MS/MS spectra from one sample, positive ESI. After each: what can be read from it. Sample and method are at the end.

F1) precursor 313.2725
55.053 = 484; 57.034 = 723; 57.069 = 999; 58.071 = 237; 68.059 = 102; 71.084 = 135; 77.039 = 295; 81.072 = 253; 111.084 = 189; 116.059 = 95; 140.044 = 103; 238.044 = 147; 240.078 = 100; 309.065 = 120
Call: Likely formula C19H36O3 ([M+H]+, ion C19H37O3+). This scan alone may not settle the call. Retention 170 s.

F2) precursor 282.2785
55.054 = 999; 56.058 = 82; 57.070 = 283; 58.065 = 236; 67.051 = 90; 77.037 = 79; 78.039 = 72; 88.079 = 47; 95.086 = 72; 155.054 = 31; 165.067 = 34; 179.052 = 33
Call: Likely formula C18H35NO ([M+H]+, ion C18H36NO+). Retention 171 s.

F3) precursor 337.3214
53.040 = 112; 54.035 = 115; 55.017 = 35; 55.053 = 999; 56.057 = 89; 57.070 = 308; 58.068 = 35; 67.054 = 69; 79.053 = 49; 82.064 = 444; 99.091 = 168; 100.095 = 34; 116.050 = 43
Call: Fragments with one fitting formula: 99.091 C5H11N2+, 57.070 C4H9+, 55.053 C4H7+, 54.035 C3H4N+, 53.040 C4H5+. Formula candidates: C21H41N2O+, score 0.78. Top candidate: [M+H]+ of C21H40N2O. Retention 174 s.

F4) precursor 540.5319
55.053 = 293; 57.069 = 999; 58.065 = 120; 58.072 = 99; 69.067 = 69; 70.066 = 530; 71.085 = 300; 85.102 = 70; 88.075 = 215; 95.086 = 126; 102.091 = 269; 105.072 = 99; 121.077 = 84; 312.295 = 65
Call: Fragments with one fitting formula: 95.086 C7H11+, 88.075 C4H10NO+, 85.102 C6H13+, 71.085 C5H11+, 70.066 C4H8N+, 58.065 C3H8N+, 57.069 C4H9+, 55.053 C4H7+. Possible markers: 70.066 (proline immonium). Formula candidates: C34H70NO3+, score 0.80. Top candidate: [M+H]+ of C34H69NO3. Retention 176 s.

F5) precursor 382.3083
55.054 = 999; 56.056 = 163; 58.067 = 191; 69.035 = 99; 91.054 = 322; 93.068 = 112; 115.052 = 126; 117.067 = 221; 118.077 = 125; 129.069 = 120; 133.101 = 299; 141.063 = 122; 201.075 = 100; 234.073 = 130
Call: Fragments with one fitting formula: 133.101 C10H13+, 55.054 C4H7+. Retention 176 s.

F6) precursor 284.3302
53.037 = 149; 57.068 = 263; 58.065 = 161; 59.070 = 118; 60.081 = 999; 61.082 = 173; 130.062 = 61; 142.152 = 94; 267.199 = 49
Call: The ion is C19H42N+. This scan alone may not settle the call. Retention 177 s.

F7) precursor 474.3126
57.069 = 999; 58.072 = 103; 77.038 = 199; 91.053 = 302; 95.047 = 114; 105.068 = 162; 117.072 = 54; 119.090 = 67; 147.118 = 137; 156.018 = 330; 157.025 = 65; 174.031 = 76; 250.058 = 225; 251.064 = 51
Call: Ion formula probably C28H45NO3P+. Likely class: Benzene and substituted derivatives. Retention 179 s.

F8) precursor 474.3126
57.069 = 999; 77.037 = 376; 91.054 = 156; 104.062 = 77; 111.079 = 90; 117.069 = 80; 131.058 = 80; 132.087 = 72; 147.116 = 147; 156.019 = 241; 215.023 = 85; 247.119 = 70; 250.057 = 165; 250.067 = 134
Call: Ion formula probably C28H45NO3P+. Retention 180 s.
Possible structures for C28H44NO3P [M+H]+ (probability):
  CC(C)(C)c1ccc(OP(N)(=O)Oc2ccc(C(C)(C)C)cc2C(C)(C)C)c(C(C)(C)C)c1 (in silico) 0.15
  none of these 0.85

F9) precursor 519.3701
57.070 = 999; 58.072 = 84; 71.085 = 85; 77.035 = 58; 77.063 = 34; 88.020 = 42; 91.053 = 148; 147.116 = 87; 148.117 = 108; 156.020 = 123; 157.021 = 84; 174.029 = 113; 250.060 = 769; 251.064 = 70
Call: Fragments with one fitting formula: 71.085 C5H11+, 57.070 C4H9+. Retention 180 s.

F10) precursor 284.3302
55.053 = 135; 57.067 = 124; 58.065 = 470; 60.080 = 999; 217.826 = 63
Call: Likely cetrimonium, CCCCCCCCCCCCCCCC[N+](C)(C)C or a close isomer (C19H42N, [M]+). Retention 181 s.
Possible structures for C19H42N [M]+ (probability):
  cetrimonium, CCCCCCCCCCCCCCCC[N+](C)(C)C 0.89
  none of these 0.11

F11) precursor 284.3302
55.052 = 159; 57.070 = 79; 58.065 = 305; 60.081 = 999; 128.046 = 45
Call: Likely cetrimonium, CCCCCCCCCCCCCCCC[N+](C)(C)C or a close isomer (C19H42N, [M]+). Retention 182 s.
Possible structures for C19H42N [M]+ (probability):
  cetrimonium, CCCCCCCCCCCCCCCC[N+](C)(C)C 0.89
  none of these 0.11

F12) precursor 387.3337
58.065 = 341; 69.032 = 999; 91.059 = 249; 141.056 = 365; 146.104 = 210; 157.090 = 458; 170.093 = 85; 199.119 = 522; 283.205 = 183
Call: Likely formula C23H44N2O ([M+Na]+, ion C23H44N2NaO+). This ion alone may not settle the call. Retention 184 s.

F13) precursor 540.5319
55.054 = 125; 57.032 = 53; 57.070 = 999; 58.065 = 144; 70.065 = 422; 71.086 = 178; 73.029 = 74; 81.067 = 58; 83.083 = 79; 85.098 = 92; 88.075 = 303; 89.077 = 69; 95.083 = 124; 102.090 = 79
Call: Fragments with one fitting formula: 88.075 C4H10NO+, 73.029 C3H5O2+, 71.086 C5H11+, 70.065 C4H8N+, 58.065 C3H8N+, 57.070 C4H9+, 57.032 C3H5O+, 55.054 C4H7+. Possible markers: 70.065 (proline immonium). Formula candidates: C34H70NO3+, score 0.71. Top candidate: [M+H]+ of C34H69NO3. Retention 185 s.

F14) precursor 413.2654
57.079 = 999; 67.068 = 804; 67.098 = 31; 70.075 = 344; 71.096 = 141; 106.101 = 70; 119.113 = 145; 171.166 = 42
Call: Ion formula probably C24H38NaO4+. This scan alone may not settle the call. Some main peaks are unassigned, so the spectrum may be mixed. Retention 187 s.

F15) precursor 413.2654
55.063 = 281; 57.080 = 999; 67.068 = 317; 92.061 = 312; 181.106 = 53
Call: Ion formula probably C24H38NaO4+. This scan alone may not settle the call. Some main peaks are unassigned, so the spectrum may be mixed. Retention 188 s.

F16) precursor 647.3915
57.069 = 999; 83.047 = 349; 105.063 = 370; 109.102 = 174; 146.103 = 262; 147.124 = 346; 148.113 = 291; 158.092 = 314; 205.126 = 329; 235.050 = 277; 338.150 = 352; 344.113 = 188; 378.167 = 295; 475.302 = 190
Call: Fragments with one fitting formula: 147.124 C5H15N4O+, 109.102 C8H13+, 57.069 C4H9+. Retention 191 s.

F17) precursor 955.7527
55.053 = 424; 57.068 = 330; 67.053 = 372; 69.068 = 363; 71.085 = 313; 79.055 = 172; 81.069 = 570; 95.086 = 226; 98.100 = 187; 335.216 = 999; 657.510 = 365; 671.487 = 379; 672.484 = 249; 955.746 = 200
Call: Ion formula probably C57H104NaO9+. Retention 192 s.

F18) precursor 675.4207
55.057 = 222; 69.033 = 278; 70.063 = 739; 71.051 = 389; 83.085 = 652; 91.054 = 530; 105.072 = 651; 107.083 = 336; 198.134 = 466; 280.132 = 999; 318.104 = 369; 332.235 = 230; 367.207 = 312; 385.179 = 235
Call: Fragments with one fitting formula: 83.085 C6H11+, 70.063 C4H8N+. Possible markers: 70.063 (proline immonium). Retention 193 s.

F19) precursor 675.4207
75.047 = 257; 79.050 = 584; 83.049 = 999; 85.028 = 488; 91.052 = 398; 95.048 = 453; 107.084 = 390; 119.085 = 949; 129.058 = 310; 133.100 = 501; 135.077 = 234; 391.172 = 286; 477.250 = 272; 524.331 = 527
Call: Fragments with one fitting formula: 119.085 C9H11+. Retention 194 s.

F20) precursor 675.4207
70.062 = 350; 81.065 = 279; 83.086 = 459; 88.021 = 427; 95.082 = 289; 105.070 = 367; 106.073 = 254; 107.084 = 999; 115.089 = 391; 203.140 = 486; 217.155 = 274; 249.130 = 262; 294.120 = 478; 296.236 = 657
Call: Fragments with one fitting formula: 105.070 C8H9+, 83.086 C6H11+. Retention 194 s.

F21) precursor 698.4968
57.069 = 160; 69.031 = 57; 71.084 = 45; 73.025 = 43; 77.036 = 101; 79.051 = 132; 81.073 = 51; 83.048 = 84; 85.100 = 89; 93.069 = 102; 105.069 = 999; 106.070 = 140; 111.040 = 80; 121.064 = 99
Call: Fragments with one fitting formula: 85.100 C6H13+, 57.069 C4H9+. Retention 197 s.

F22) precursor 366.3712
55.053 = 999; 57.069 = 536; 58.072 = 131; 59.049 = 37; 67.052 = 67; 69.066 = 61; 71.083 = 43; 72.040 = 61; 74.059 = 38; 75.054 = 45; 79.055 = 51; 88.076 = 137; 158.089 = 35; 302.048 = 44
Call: Fragments with one fitting formula: 88.076 C4H10NO+, 79.055 C6H7+, 57.069 C4H9+, 55.053 C4H7+. Formula candidates: C24H48NO+, score 0.85. Top candidate: [M+H]+ of C24H47NO. Retention 203 s.

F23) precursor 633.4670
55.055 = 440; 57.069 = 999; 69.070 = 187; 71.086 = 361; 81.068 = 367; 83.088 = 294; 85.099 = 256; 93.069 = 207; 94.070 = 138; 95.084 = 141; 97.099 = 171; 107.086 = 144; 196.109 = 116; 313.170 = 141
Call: Fragments with one fitting formula: 107.086 C8H11+, 71.086 C5H11+, 69.070 C5H9+, 57.069 C4H9+, 55.055 C4H7+. Formula candidates: C36H66NaO7+, score 0.10. Retention 203 s.

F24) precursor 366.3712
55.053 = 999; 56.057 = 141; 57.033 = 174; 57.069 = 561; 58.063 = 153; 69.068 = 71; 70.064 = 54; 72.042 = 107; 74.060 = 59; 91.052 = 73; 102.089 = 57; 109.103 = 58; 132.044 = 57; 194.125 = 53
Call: Fragments with one fitting formula: 74.060 C3H8NO+, 70.064 C4H8N+, 69.068 C5H9+, 57.069 C4H9+, 57.033 C3H5O+, 55.053 C4H7+. Formula candidates: C24H48NO+, score 0.69. Top candidate: [M+H]+ of C24H47NO. Retention 203 s.

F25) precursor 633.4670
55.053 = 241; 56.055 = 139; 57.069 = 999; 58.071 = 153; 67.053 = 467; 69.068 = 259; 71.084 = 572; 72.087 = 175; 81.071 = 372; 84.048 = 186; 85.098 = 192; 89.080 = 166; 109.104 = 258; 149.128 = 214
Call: Fragments with one fitting formula: 81.071 C6H9+, 71.084 C5H11+, 57.069 C4H9+, 55.053 C4H7+. Retention 203 s.

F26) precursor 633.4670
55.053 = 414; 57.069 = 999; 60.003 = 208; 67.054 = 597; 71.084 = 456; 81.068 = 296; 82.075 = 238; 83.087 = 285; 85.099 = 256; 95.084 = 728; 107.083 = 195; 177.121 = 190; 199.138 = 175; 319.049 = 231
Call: Fragments with one fitting formula: 83.087 C6H11+, 71.084 C5H11+, 57.069 C4H9+, 55.053 C4H7+. Retention 204 s.

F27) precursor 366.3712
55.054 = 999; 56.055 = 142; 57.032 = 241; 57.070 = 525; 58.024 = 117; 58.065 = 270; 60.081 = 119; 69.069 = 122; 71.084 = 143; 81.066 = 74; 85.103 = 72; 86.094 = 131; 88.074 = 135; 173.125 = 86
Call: Fragments with one fitting formula: 88.074 C4H10NO+, 71.084 C5H11+, 69.069 C5H9+, 60.081 C3H10N+, 58.065 C3H8N+, 57.070 C4H9+, 57.032 C3H5O+, 55.054 C4H7+. Formula candidates: C24H48NO+, score 0.83. Top candidate: [M+H]+ of C24H47NO. Retention 204 s.

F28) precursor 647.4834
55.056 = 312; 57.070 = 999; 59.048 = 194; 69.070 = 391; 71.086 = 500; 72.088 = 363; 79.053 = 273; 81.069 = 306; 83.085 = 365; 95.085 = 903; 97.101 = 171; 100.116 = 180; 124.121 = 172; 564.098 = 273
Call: Fragments with one fitting formula: 97.101 C7H13+, 83.085 C6H11+, 71.086 C5H11+, 69.070 C5H9+, 59.048 C3H7O+, 57.070 C4H9+, 55.056 C4H7+. Formula candidates: C39H67O7+, score 0.25. Retention 207 s.

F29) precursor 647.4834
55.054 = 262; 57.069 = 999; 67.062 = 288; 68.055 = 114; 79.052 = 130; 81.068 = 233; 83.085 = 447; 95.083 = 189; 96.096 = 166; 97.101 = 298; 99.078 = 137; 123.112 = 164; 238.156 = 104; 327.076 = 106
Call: Fragments with one fitting formula: 97.101 C7H13+, 83.085 C6H11+, 57.069 C4H9+, 55.054 C4H7+. Retention 207 s.

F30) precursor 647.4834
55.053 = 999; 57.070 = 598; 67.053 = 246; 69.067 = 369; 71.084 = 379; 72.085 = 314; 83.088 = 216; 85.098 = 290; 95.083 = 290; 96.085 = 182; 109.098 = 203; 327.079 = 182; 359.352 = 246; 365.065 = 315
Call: Fragments with one fitting formula: 71.084 C5H11+, 57.070 C4H9+, 55.053 C4H7+. Retention 208 s.

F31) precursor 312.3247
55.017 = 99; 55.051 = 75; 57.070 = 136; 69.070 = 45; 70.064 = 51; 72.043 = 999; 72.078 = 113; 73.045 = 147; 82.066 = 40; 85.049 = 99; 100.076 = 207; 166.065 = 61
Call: Likely formula C20H41NO ([M+H]+, ion C20H42NO+). Retention 210 s.
Possible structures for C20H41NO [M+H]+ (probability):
  N,N-dimethyloctadecanamide, CCCCCCCCCCCCCCCCCC(=O)N(C)C 0.30
  none of these 0.70

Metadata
Organism or sample type: Antarctic bacteria
Mass spectrometer: Agilent QTOF
Treatment: lipopolysaccharide (LPS)
Medium: CGA
Data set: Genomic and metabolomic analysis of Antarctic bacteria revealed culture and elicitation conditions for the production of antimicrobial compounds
